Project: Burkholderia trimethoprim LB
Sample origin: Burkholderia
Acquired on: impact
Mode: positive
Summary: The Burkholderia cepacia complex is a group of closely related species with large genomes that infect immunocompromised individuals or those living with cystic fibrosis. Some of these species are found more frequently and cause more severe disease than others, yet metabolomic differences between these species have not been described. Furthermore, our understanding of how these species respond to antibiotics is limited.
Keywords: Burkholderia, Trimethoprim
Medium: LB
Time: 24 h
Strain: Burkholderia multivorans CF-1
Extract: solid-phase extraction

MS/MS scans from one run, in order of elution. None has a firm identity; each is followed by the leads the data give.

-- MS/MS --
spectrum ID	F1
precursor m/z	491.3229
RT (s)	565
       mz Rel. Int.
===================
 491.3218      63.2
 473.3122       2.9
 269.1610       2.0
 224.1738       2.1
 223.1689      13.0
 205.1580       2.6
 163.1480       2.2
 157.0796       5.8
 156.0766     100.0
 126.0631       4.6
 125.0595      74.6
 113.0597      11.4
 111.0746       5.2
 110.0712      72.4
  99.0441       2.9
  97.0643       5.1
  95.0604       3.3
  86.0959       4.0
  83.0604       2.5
By mass alone: 156.0766 C6H10N3O2+, 125.0595 C7H9O2+, 113.0597 C6H9O2+, 110.0712 C5H8N3+, 97.0643 C6H9O+. Tentative formulas, best first: C26H43N4O5+, score 0.36. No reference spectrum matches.

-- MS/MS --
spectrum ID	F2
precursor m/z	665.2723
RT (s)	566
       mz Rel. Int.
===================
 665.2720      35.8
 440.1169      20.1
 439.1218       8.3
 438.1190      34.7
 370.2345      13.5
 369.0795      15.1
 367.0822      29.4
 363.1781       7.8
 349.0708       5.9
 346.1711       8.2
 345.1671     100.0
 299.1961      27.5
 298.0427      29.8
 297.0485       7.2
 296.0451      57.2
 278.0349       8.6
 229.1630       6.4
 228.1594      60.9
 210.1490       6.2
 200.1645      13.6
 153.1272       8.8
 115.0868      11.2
By mass alone: 153.1272 C10H17O+, 115.0868 C5H11N2O+. Formula: undetermined. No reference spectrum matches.

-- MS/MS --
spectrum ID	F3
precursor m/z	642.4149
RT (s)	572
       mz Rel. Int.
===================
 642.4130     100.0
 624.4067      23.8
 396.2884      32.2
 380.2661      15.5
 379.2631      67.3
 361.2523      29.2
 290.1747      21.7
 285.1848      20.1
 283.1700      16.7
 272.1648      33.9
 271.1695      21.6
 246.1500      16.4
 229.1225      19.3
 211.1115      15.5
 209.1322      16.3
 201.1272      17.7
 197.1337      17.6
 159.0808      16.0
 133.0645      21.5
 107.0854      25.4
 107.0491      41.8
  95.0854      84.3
By mass alone: 107.0854 C8H11+, 107.0491 C7H7O+, 95.0854 C7H11+. Formula: undetermined. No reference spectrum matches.

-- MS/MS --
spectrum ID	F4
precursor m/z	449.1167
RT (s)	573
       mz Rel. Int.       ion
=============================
 449.1151     100.0 C24H21N2O5S+ (precursor)
 348.0963       4.3
 347.0935      20.6
 346.0896      71.4 C21H16NO2S+ (C3H5NO3 lost)
 333.0750       3.5
 332.0697      14.9
 331.0654      58.0 C20H13NO2S+•
 330.0576      21.8 C20H12NO2S+ (C4H9NO3 lost)
 318.0930       9.0
 317.0865       4.6
 316.0684       3.7
 315.0679      18.1
 314.0628      55.7 C20H12NOS+ (C4H9NO4 lost)
 313.0566       4.1
 303.0717       5.9
 286.0676       5.3 C19H12NS+ (C5H9NO5 lost)
 285.1127       3.8 C17H17O4+ (C7H4N2OS lost)
 282.0865      12.7
 281.0828      61.0 C20H11NO+•
 270.0916       5.7 C19H12NO+ (C5H9NO4S lost)
 256.0755       7.0 C18H10NO+ (C6H11NO4S lost)
 225.1485       2.7
Tentative composition C24H21N2O5S+. (p = 0.70)

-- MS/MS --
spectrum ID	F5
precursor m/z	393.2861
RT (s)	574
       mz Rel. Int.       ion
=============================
 377.2625      21.7
 376.2588     100.0 C21H34N3O3+ (NH3 lost)
 303.1895       2.5
 302.1858      18.3
 293.1861       7.7 C16H25N2O3+ (C5H12N2 lost)
 292.2021      12.7 C16H26N3O2+ (C5H11NO lost)
 275.1744       4.2 C16H23N2O2+ (C5H14N2O lost)
 218.1292       2.9
 209.1279       8.1 C11H17N2O2+ (C10H20N2O lost)
[M+NH4]+ of C21H33N3O3; best candidate, uncertain: CC(C)(C)C(=O)Nc1cc(NC(=O)C(C)(C)C)cc(NC(=O)C(C)(C)C)c1. Class: Benzene and substituted derivatives. (p = 0.67).
Structure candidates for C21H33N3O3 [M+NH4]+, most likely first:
0.67 CC(C)(C)C(=O)Nc1cc(NC(=O)C(C)(C)C)cc(NC(=O)C(C)(C)C)c1
0.05 N-[3,5-bis(2-methylbutanoylamino)phenyl]-2-methylbutanamide, CCC(C)C(=O)Nc1cc(NC(=O)C(C)CC)cc(NC(=O)C(C)CC)c1
0.28 other

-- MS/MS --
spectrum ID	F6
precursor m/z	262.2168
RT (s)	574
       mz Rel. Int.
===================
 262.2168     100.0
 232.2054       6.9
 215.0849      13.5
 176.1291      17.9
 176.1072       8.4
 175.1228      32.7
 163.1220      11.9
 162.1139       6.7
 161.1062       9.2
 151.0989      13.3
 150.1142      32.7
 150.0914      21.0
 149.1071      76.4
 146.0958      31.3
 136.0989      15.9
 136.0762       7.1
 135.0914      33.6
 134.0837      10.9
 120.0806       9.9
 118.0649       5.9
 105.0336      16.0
Tentative composition C17H28NO+. This scan alone may not settle the call.

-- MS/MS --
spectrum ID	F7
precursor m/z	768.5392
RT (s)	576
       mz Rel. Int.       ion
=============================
 398.2411     100.0
 395.2324       2.4
 394.2877       4.8
 393.2858      16.3 C21H37N4O3+
 377.2618      10.8
 376.2594      47.7 C21H34N3O3+
Tentative composition C42H70N7O6+. This ion alone may not settle the call. (p = 0.76)

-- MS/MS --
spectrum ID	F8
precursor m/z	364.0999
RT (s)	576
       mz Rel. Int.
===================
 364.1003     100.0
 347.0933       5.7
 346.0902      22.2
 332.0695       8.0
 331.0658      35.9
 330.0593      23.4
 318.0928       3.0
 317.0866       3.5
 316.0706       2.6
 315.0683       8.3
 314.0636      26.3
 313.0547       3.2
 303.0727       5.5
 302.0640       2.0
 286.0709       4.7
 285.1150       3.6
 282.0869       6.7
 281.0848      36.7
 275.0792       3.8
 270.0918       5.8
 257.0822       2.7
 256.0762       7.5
Likely formula C21H17NO3S ([M+H]+, ion C21H18NO3S+).

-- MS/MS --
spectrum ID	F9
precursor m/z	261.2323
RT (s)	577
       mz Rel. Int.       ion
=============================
 261.2325     100.0 C17H29N2+ (precursor)
 232.2043       7.8
 175.1241      16.5
 163.1229       8.7 C10H15N2+ (C7H14 lost)
 161.1068       5.0 C10H13N2+ (C7H16 lost)
 150.1143      23.2 C9H14N2+•
 149.1078      42.7 C9H13N2+ (C8H16 lost)
 147.1006       8.5
 146.0961      40.4 C10H12N+ (C7H17N lost)
 135.0915      21.8 C8H11N2+ (C9H18 lost)
 134.0883       9.7
 133.0877       7.0
 120.0815      12.3 C8H10N+ (C9H19N lost)
Tentative composition C17H29N2+. (p = 0.51)

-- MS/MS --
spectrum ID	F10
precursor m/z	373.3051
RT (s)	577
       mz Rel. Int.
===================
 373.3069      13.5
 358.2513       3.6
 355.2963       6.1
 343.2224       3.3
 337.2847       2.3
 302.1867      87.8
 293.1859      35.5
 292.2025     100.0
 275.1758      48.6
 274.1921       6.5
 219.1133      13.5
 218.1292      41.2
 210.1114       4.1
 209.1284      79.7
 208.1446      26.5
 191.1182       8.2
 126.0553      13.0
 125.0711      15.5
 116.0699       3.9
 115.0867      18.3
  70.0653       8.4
By mass alone: 126.0553 C6H8NO2+, 125.0711 C6H9N2O+, 115.0867 C5H11N2O+, 70.0653 C4H8N+. Formula: undetermined. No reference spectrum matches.

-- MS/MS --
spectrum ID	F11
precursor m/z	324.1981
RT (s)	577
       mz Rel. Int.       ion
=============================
 324.1988     100.0 C18H30NO2S+ (precursor)
 307.1933       3.8
 306.1884      18.8 C18H28NOS+ (H2O lost)
 305.1747      15.5
 239.0975       3.1 C12H17NO2S+•
 238.0901       4.6 C12H16NO2S+ (C6H14 lost)
 222.0945       3.0 C12H16NOS+ (C6H14O lost)
 220.0794       3.9
 213.0814       8.3 C10H15NO2S+•
 212.0739       6.8 C10H14NO2S+ (C8H16 lost)
 208.0798       5.9 C11H14NOS+ (C7H16O lost)
 201.0390       3.1
 199.0665       3.0 C9H13NO2S+•
 195.0707      13.3 C10H13NOS+•
 194.0630      24.8 C10H12NOS+ (C8H18O lost)
 183.0282       9.1
 181.0563       4.8 C9H11NOS+•
 180.0472       6.1 C9H10NOS+ (C9H20O lost)
 167.1431       3.7 C11H19O+ (C7H11NOS lost)
 165.0184       4.4
 136.9877       9.5
 108.9922       8.9
Tentative composition C18H30NO2S+. (p = 0.72)

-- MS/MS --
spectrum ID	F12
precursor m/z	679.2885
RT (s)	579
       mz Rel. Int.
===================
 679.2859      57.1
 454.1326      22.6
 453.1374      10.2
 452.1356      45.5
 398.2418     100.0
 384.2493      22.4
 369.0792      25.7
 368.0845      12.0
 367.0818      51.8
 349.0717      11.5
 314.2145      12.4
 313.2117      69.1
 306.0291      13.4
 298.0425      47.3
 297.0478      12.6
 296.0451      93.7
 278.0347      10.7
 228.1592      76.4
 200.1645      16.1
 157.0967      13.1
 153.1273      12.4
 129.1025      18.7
By mass alone: 157.0967 C7H13N2O2+, 153.1273 C10H17O+, 129.1025 C6H13N2O+. Formula: undetermined. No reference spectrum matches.

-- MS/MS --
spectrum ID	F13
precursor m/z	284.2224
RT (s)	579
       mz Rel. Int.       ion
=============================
 266.2127       5.8
 224.1714      12.5
 223.1694      70.6 C14H23O2+ (C2H7NO lost)
 173.0843       4.8
 163.1472       4.4 C12H19+ (C4H11NO3 lost)
 126.0635       7.5
 125.0597     100.0 C7H9O2+ (C9H21NO lost)
 113.0597      14.7 C6H9O2+ (C10H21NO lost)
  99.0445       4.2 C5H7O2+ (C11H23NO lost)
  97.0648      23.4 C6H9O+ (C10H21NO2 lost)
  93.0697       3.3
  81.0695       3.9
  79.0542       4.9   C6H7+
Tentative composition C16H30NO3+. (p = 0.50)

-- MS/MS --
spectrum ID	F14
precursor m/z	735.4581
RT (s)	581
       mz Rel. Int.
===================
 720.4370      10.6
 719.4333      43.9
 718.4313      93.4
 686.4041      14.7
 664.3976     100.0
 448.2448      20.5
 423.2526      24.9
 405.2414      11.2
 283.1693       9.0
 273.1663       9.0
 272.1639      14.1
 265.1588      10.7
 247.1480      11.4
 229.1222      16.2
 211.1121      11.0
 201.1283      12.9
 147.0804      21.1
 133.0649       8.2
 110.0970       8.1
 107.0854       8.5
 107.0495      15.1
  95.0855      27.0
Losses from the precursor: NH3 to 718.4313. By mass alone: 107.0854 C8H11+, 107.0495 C7H7O+, 95.0855 C7H11+. Formula: undetermined. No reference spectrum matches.

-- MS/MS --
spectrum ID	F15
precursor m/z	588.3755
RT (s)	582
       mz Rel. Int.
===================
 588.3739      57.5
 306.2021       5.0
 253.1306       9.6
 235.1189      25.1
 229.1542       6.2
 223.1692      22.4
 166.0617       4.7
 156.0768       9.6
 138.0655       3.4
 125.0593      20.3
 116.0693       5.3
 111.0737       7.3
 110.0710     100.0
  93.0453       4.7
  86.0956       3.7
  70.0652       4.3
By mass alone: 156.0768 C6H10N3O2+, 125.0593 C7H9O2+, 110.0710 C5H8N3+. Formula: undetermined. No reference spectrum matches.

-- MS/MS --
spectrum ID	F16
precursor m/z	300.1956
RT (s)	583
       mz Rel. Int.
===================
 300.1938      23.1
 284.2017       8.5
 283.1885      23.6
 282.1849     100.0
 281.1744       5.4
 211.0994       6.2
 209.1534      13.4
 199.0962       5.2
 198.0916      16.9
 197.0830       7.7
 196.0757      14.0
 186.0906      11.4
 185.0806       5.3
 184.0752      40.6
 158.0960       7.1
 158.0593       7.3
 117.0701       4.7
Losses from the precursor: H2O to 282.1849. Tentative formulas, best first: C19H26NO2+, score 0.97. If right, neutral C19H25NO2, [M+H]+. Under C19H26NO2+: peaks explained: 282.1849 C19H24NO+, 209.1534 C13H21O2+, 198.0916 C13H12NO+, 186.0906 C12H12NO+, 184.0752 C12H10NO+, 158.0960 C11H12N+, 158.0593 C10H8NO+, 117.0701 C9H9+. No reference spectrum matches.

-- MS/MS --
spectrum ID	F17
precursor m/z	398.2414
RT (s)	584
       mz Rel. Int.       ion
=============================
 398.2409     100.0 C21H33N3NaO3+ (precursor)
 357.0730       1.3
 356.0718      11.5
 251.1999       1.7 C16H27O2+ (C5H6N3NaO lost)
 167.1428       1.7 C11H19O+
 126.0628       1.5
 125.0599      10.8 C7H9O2+
 113.0599       2.1 C6H9O2+
Composition C21H33N3NaO3+; not identified further. Class: Benzene and substituted derivatives. This ion alone may not settle the call. (p = 0.92)

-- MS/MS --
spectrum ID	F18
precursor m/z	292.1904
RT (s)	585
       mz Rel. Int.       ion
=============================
 292.1922      11.3 C17H26NO3+ (precursor)
 279.0963       4.9
 278.0944      24.5
 262.0954       4.2
 261.0919      20.9
 260.0818       2.5
 259.2178       2.5
 259.0751      10.6
 243.0801       6.0
 231.0820       8.0
 216.0879       2.9
 215.0852      14.6
 205.1001       2.5
 203.0854       2.7
 167.0894       7.4
 166.0865      64.6 C9H12NO2+ (C8H14O lost)
 131.0491       4.0 C9H7O+ (C8H19NO2 lost)
 127.1117       4.4 C8H15O+ (C9H11NO2 lost)
 124.0392       2.6
 121.0853       9.6
 120.0807     100.0 C8H10N+ (C9H16O3 lost)
 103.0550       5.0 C8H7+ (C9H19NO3 lost)
[M+H]+ of C17H25NO3; best candidate, uncertain: Phe-C8:0, CCCCCCCC(=O)NC(Cc1ccccc1)C(=O)O. (p = 0.68).
Structure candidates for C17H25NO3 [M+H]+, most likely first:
0.68 Phe-C8:0, CCCCCCCC(=O)NC(Cc1ccccc1)C(=O)O
0.32 other

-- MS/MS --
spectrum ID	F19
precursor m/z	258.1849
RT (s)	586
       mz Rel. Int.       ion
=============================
 258.1852     100.0 C17H24NO+ (precursor)
 187.0975       2.3
 186.0913       6.3 C12H12NO+ (C5H12 lost)
 174.0875       4.5
 173.0833      31.2 C11H11NO+•
 172.0754       0.8
 145.0872       1.0
 144.0805       4.3 C10H10N+ (C7H14O lost)
 130.0648       0.9
[M+H]+ of C17H23NO, probably HMHQ, CCCCCCCc1[nH]c2ccccc2c(=O)c1C. Class: Quinolines and derivatives. (p = 0.83).
Structure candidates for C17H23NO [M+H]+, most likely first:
0.83 HMHQ, CCCCCCCc1[nH]c2ccccc2c(=O)c1C
0.17 other

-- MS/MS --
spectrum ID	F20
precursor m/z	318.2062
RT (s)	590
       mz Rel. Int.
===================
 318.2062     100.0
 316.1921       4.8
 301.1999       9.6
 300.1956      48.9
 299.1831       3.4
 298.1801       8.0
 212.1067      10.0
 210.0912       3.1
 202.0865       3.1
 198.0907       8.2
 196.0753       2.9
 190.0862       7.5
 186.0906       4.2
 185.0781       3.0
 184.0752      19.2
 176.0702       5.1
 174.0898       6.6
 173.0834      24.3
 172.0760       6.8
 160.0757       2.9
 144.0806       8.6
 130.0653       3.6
Losses from the precursor: H2O to 300.1956. Tentative formulas, best first: C19H28NO3+, score 0.94. If right, neutral C19H27NO3, [M+H]+. Under C19H28NO3+: main product ions: 300.1956 C19H26NO2+, 202.0865 C12H12NO2+, 190.0862 C11H12NO2+, 186.0906 C12H12NO+, 176.0702 C10H10NO2+, 172.0760 C11H10NO+, 160.0757 C10H10NO+, 144.0806 C10H10N+, 130.0653 C9H8N+. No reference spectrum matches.

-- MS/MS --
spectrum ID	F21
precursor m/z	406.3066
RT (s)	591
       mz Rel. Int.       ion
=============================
 406.3060     100.0 C23H40N3O3+ (precursor)
 278.2101       5.6
 260.1999      26.2 C17H26NO+ (C6H14N2O2 lost)
 232.2060       4.7 C16H26N+ (C7H14N2O3 lost)
 220.2059       9.6 C15H26N+ (C8H14N2O3 lost)
 219.1929      14.4
 218.1904      95.2 C15H24N+ (C8H16N2O3 lost)
 162.0921       4.0 C10H12NO+
 148.0758      31.4 C9H10NO+
 134.0955       3.5
 134.0609      11.4 C8H8NO+
 130.0870       4.9 C6H12NO2+
 128.0698       3.9 C6H10NO2+
 120.0809      22.3 C8H10N+
 116.0700       4.3 C5H10NO2+
  84.0807      11.5 C5H10N+
Tentative composition C23H40N3O3+. (p = 0.66)

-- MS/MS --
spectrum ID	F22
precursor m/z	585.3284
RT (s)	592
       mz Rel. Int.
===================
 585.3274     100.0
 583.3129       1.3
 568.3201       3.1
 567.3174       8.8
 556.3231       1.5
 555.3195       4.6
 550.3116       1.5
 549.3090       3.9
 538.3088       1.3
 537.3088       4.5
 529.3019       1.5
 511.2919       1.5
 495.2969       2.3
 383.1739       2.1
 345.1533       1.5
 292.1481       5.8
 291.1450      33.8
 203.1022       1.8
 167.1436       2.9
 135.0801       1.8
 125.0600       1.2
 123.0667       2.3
Losses from the precursor: H2O to 567.3174, CH2O to 555.3195, 2 H2O to 549.3090. By mass alone: 135.0801 C9H11O+, 123.0667 C5H7N4+. Formula: undetermined. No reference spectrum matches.
